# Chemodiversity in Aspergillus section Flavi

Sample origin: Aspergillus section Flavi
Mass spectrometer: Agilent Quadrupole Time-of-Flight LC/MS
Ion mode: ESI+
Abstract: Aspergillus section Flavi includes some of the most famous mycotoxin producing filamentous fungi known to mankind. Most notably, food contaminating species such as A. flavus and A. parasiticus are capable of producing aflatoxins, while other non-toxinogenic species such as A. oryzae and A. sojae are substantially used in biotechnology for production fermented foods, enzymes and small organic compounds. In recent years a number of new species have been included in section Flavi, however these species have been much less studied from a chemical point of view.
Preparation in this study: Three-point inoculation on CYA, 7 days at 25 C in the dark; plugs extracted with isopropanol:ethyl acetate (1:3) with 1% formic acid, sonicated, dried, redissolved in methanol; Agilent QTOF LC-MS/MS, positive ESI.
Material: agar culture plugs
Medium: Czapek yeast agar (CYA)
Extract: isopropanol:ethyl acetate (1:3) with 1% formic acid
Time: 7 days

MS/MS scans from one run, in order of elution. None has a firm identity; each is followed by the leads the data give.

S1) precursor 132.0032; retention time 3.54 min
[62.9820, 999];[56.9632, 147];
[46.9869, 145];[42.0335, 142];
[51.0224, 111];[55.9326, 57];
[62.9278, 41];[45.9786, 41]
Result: Likely inorganic or metal-containing ion.

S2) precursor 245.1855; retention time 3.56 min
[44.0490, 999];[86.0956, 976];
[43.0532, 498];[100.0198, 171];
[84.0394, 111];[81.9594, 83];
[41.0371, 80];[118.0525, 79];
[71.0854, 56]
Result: Tentatively Leucylleucine, CC(C)CC(N)C(=O)NC(CC(C)C)C(=O)O or a related isomer (C12H24N2O3, [M+H]+).
Peaks:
86.0956: C5H12N+ loss of C7H13NO3
71.0854: C5H11+ loss of C7H14N2O3
44.0490: C2H6N+
43.0532: C3H7+
Structure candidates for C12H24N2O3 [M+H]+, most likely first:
Leucylleucine, CC(C)CC(N)C(=O)NC(CC(C)C)C(=O)O (68%)
H-Leu-Ile-OH, CCC(C)C(NC(=O)C(N)CC(C)C)C(=O)O (4%)
something else (28%)

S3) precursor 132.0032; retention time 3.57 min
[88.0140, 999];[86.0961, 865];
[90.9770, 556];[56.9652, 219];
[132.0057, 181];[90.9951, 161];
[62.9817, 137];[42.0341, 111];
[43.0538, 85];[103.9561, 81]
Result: Probably not a sample metabolite as such: salt cluster ion, C3H4NO2Na2+. A better scan would help confirm this.

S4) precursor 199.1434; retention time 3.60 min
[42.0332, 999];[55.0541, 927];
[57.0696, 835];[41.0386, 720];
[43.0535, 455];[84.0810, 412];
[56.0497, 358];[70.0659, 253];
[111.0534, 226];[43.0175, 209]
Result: C10H19N2O2+; most likely C10H18N2O2 as [M+H]+. No structure assigned.
Peaks:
84.0810: C5H10N+ loss of C5H9NO2
70.0659: C4H8N+ loss of C6H11NO2
57.0696: C4H9+ loss of C6H10N2O2
56.0497: C3H6N+ loss of C7H13NO2
55.0541: C4H7+ loss of C6H12N2O2
43.0535: C3H7+ loss of C7H12N2O2
43.0175: C2H3O+ loss of C8H16N2O
42.0332: C2H4N+ loss of C8H15NO2
41.0386: C3H5+ loss of C7H14N2O2

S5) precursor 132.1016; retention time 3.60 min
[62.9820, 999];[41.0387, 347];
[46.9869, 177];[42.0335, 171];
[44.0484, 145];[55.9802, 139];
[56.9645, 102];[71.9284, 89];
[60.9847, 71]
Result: C6H14NO2+; most likely C6H13NO2 as [M+H]+. No structure assigned. Much of the strong signal is not assigned to this ion.

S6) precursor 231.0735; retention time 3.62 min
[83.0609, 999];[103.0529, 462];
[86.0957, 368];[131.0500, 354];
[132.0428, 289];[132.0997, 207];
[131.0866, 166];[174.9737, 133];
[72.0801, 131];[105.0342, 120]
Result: Ion formula C10H12N2NaO3+; adduct and structure open. Another ion of the same compound would help confirm this.

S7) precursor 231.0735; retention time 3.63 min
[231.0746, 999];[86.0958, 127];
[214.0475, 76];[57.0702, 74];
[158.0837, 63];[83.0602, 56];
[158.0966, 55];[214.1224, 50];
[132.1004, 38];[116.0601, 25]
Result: Ion formula C10H12N2NaO3+; adduct and structure open. Another ion of the same compound would help confirm this.
Peaks:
231.0746: precursor
214.0475: C10H9NNaO3+ loss of NH3
83.0602: C4H7N2+ loss of C6H5NaO3
57.0702: C4H9+ loss of C6H3N2NaO3

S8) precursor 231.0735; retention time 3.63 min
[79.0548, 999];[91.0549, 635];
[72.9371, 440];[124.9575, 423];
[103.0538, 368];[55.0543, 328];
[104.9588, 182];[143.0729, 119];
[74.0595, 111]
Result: Tentatively Kynurenine, Nc1ccccc1C(=O)CC(N)C(=O)O (C10H12N2O3, [M+Na]+). Another ion of the same compound would help confirm this.
Peaks:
143.0729: C10H9N+•
103.0538: C8H7+ loss of C2H5N2NaO3
91.0549: C7H7+ loss of C3H5N2NaO3
79.0548: C6H7+ loss of C4H5N2NaO3
74.0595: C3H8NO+ loss of C7H4NNaO2
55.0543: C4H7+ loss of C6H5N2NaO3

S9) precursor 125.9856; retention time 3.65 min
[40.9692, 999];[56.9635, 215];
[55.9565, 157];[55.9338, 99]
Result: Likely inorganic or metal-containing ion.

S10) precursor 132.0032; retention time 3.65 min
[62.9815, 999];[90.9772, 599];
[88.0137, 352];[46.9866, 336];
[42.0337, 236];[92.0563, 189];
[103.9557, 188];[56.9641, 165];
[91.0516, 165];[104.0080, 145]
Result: Likely inorganic or metal-containing ion.

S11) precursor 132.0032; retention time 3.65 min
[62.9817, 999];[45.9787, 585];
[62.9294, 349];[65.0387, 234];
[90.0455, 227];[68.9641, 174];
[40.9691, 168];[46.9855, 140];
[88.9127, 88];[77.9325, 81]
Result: Likely inorganic or metal-containing ion.

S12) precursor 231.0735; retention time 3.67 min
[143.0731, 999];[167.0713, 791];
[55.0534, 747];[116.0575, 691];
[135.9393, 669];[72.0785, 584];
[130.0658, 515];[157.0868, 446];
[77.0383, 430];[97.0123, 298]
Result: Tentatively Kynurenine, Nc1ccccc1C(=O)CC(N)C(=O)O (C10H12N2O3, [M+Na]+). Another ion of the same compound would help confirm this.
Peaks:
157.0868: C9H12NNa+•
143.0731: C10H9N+•
130.0658: C9H8N+ loss of CH4NNaO3
77.0383: C6H5+ loss of C4H7N2NaO3
55.0534: C4H7+ loss of C6H5N2NaO3

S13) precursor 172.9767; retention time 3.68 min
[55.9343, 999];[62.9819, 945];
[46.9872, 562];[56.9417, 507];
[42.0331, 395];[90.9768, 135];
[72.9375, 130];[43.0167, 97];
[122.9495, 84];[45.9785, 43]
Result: Likely inorganic or metal-containing ion.

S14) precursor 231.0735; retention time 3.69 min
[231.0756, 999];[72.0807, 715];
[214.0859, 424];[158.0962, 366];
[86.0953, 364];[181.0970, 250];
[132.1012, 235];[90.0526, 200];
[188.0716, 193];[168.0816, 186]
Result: Fragments with one fitting formula: 72.0807 C4H10N+.

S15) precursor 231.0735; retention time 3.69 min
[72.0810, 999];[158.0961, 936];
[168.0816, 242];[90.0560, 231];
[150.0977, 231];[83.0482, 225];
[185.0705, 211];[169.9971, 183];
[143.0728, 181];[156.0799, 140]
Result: Ion formula C10H12N2NaO3+; adduct and structure open. Another ion of the same compound would help confirm this.

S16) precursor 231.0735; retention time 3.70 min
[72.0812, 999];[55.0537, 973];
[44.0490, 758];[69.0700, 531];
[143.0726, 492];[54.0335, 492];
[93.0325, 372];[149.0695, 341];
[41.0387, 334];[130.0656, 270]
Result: Tentatively Kynurenine, Nc1ccccc1C(=O)CC(N)C(=O)O (C10H12N2O3, [M+Na]+). Another ion of the same compound would help confirm this.
Peaks:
143.0726: C10H9N+•
130.0656: C9H8N+ loss of CH4NNaO3
93.0325: C6H5O+ loss of C4H7N2NaO2
72.0812: C4H10N+ loss of C6H2NNaO3
69.0700: C5H9+ loss of C5H3N2NaO3
55.0537: C4H7+ loss of C6H5N2NaO3
54.0335: C3H4N+ loss of C7H8NNaO3
44.0490: C2H6N+ loss of C8H6NNaO3
41.0387: C3H5+ loss of C7H7N2NaO3

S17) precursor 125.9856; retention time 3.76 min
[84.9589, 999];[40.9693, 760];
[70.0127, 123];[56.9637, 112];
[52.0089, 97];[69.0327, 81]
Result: Likely inorganic or metal-containing ion.

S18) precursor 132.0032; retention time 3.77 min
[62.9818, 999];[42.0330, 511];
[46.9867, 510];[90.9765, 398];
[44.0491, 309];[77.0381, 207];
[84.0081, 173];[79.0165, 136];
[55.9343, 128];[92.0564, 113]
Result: Likely inorganic or metal-containing ion.

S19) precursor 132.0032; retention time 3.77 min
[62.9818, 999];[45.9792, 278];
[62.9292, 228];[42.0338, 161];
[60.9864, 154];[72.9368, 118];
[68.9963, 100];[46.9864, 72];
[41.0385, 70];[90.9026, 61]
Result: Likely inorganic or metal-containing ion.

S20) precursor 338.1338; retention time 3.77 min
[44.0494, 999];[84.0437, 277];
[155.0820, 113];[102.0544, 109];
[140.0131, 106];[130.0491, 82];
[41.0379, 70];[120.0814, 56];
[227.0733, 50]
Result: Tentative composition C15H20N3O6+.
Peaks:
155.0820: C7H11N2O2+ loss of C8H9NO4
130.0491: C5H8NO3+
120.0814: C8H10N+
102.0544: C4H8NO2+
84.0437: C4H6NO+
44.0494: C2H6N+
41.0379: C3H5+
Structure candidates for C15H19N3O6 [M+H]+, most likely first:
CC(NC(CCC(N)=O)C(=O)O)C(=O)Nc1ccccc1C(=O)O (14%)
CC(NC(=O)CCC(N)C(=O)O)C(=O)Nc1ccccc1C(=O)O (in silico) (3%)
something else (83%)

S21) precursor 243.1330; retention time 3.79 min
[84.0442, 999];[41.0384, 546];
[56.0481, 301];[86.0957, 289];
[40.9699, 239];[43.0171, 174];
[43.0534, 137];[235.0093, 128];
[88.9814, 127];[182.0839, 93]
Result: Tentative composition C11H19N2O4+.
Peaks:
86.0957: C5H12N+ loss of C6H7NO4
84.0442: C4H6NO+ loss of C7H13NO3
43.0534: C3H7+
43.0171: C2H3O+
41.0384: C3H5+
Structure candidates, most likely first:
Pyroglutamylleucine, CC(C)CC(NC(=O)C1CCC(=O)N1)C(=O)O as [M+H]+ (15%)
CC(C)CC1NC(=O)C(CCC(=O)O)NC1=O as [M+H]+ (4%)
Glu-Leu, CC(C)CC(NC(=O)C(N)CCC(=O)O)C(=O)O as [M+H-H2O]+ (3%)
something else (78%)

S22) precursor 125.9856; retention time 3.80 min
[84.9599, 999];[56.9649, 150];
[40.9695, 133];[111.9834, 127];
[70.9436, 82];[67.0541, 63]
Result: Likely inorganic or metal-containing ion.

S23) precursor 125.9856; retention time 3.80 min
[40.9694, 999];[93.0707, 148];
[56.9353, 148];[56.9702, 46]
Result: Likely inorganic or metal-containing ion.

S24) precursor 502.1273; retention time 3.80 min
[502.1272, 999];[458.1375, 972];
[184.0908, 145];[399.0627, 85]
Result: Candidate ion formulas, none certain: C23H24N3O8S+ (score 0.13, explains 65%). Precursor loses CO2 to 458.1375.

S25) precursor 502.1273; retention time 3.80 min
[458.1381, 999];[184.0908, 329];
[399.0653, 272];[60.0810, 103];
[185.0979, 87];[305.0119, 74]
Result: Precursor loses CO2 to 458.1381. Fragments with one fitting formula: 60.0810 C3H10N+.

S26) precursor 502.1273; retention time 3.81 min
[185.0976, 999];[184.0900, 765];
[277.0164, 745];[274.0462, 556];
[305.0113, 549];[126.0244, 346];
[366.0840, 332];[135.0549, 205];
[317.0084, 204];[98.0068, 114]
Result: Candidate ion formulas, none certain: C23H24N3O8S+ (score 0.17, explains 84%).

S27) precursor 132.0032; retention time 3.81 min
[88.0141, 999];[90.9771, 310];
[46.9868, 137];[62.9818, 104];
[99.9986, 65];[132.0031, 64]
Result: Probably not a sample metabolite as such: salt cluster ion, C3H4NO2Na2+. A better scan would help confirm this.

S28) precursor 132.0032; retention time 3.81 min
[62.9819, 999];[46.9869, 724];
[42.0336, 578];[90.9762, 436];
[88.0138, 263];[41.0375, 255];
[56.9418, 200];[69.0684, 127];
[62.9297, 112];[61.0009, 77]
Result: Likely inorganic or metal-containing ion.

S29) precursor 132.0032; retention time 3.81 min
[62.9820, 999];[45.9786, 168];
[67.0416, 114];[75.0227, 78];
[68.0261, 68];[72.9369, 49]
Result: Likely inorganic or metal-containing ion.

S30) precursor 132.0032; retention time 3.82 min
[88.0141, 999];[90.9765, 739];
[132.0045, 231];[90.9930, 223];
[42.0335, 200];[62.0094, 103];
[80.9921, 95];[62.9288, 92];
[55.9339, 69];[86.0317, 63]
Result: Likely inorganic or metal-containing ion. A better scan would help confirm this.

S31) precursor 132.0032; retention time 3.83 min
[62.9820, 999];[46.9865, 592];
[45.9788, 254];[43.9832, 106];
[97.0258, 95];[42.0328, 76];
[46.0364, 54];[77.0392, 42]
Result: Likely inorganic or metal-containing ion.

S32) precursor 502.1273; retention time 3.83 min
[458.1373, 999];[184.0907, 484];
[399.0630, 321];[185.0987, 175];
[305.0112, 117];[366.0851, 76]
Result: Candidate ion formulas, none certain: C23H24N3O8S+ (score 0.23, explains 80%). Precursor loses CO2 to 458.1373.

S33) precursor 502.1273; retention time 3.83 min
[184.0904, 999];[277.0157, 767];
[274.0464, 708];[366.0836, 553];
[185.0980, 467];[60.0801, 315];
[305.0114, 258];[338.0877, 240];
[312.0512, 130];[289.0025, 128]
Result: Candidate ion formulas, none certain: C23H24N3O8S+ (score 0.13, explains 90%). Fragments with one fitting formula: 60.0801 C3H10N+.

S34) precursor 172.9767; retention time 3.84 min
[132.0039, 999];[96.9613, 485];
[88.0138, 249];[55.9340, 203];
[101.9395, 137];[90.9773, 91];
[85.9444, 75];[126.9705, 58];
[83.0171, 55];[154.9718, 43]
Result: Likely inorganic or metal-containing ion.
